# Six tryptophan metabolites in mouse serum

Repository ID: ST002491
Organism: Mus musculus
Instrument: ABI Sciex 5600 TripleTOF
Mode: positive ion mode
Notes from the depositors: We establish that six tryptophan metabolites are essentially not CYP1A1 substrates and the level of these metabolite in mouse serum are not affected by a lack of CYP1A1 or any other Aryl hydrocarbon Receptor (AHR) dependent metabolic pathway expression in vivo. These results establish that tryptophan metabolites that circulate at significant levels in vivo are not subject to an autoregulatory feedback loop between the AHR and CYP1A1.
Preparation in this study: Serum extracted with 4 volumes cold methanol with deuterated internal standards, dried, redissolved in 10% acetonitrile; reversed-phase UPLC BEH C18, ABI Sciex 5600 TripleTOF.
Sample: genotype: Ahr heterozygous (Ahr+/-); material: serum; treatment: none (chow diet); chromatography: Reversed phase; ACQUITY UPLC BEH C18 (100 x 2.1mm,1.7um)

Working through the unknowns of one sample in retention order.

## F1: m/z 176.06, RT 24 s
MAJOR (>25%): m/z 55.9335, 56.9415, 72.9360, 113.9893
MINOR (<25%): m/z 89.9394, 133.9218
Likely inorganic or metal-containing ion. Estimated probability 0.80.

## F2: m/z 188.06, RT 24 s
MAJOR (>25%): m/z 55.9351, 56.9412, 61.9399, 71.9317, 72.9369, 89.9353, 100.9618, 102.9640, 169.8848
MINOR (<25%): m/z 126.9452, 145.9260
Likely inorganic or metal-containing ion. This scan alone may not settle the call. Estimated probability 0.78.

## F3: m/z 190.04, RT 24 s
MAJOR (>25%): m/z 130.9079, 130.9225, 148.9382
Likely inorganic or metal-containing ion. Estimated probability 0.80.

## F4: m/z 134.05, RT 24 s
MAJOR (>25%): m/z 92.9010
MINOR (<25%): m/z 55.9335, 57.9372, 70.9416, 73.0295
Likely inorganic or metal-containing ion. Estimated probability 0.80.

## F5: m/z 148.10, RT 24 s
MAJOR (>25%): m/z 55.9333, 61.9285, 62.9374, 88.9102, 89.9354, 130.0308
Likely inorganic or metal-containing ion. This scan alone may not settle the call. Estimated probability 0.78.

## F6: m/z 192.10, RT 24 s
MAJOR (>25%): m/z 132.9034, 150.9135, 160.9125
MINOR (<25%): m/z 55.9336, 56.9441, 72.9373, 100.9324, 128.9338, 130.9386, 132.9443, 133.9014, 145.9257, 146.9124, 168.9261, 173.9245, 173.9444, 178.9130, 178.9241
Likely inorganic or metal-containing ion. Estimated probability 0.80.

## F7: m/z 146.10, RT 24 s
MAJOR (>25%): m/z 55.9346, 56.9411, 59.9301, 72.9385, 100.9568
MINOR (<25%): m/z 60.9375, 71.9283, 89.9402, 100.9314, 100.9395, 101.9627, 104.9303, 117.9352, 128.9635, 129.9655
Likely inorganic or metal-containing ion. Estimated probability 0.80.

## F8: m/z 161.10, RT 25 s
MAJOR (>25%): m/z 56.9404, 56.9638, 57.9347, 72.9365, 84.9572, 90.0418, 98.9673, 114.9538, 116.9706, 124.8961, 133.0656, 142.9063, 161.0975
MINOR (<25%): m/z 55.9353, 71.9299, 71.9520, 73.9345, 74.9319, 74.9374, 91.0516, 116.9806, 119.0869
Likely inorganic or metal-containing ion. Estimated probability 0.80.

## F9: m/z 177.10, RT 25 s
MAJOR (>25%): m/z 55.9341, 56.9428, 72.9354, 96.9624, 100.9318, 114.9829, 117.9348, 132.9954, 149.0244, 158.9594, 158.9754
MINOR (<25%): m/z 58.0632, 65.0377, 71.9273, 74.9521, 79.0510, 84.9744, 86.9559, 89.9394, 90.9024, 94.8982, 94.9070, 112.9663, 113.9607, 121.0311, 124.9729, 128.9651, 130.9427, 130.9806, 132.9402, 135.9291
Likely inorganic or metal-containing ion. Estimated probability 0.80.

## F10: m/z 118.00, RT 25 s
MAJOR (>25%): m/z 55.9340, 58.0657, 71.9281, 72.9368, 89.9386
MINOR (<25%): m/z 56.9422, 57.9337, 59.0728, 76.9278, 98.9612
Likely inorganic or metal-containing ion. Estimated probability 0.80.

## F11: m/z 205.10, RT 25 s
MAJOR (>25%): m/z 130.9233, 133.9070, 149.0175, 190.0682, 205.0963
Likely inorganic or metal-containing ion. This scan alone may not settle the call. Estimated probability 0.78.

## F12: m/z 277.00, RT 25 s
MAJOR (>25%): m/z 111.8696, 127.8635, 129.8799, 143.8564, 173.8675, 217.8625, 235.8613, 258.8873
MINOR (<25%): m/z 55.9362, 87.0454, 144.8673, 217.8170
Likely inorganic or metal-containing ion. Estimated probability 0.80.

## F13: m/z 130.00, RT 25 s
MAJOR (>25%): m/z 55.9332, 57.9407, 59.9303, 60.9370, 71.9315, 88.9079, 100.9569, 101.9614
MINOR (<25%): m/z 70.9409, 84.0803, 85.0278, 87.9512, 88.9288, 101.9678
Likely inorganic or metal-containing ion. Estimated probability 0.80.

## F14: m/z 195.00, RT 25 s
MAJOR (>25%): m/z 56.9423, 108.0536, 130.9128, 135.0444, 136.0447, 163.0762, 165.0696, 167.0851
Likely inorganic or metal-containing ion. This scan alone may not settle the call. Estimated probability 0.78.

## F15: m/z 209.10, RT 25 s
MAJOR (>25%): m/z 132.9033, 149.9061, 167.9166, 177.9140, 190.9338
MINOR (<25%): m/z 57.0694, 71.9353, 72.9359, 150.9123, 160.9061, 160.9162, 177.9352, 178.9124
Likely inorganic or metal-containing ion. Estimated probability 0.80.
